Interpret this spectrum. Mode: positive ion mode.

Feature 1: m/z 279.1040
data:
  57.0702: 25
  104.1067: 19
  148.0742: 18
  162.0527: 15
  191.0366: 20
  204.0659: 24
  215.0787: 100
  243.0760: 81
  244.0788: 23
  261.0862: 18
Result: Small ions: 104.1067 C5H14NO+, 57.0702 C4H9+. Commonly read as 104.1067 (choline), though other structures fit.

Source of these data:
Source: Homo sapiens
Mass spectrometer: 6545 Q-TOF LC/MS
Data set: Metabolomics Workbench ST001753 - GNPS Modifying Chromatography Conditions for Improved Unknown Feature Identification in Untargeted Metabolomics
